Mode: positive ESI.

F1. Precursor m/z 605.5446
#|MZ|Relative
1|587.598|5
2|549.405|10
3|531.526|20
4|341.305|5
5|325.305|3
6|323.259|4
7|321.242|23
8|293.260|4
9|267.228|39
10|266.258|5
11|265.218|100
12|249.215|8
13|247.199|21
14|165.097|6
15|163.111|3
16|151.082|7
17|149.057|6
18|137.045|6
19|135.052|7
Best ion formula, uncertain: C39H73O4+. A better scan would help confirm this. Eluted at 50.3 min.

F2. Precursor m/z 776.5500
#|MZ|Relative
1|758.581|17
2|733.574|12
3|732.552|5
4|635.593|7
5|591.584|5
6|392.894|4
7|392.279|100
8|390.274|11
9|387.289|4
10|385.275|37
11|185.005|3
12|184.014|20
Best ion formula, uncertain: C45H79NO7P+. Eluted at 50.3 min.

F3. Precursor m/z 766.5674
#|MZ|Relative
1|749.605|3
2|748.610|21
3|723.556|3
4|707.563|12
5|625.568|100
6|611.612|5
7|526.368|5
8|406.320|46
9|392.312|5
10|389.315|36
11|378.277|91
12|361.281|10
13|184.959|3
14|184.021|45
Best ion formula, uncertain: C44H81NO7P+. A better scan would help confirm this. Eluted at 50.2 min.

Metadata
Organism or sample type: Homo sapiens
Instrument: LTQ Orbitrap Velos
Preparation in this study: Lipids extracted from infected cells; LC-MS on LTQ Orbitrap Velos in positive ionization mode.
Sample metadata: material: cells; dose: MOI 5; time: 24 h post-infection; strain: 2B4; method: lipidomics, positive ionization, LTQ Orbitrap Velos; treatment: icSARS-CoV delta ORF6 mutant infection
Data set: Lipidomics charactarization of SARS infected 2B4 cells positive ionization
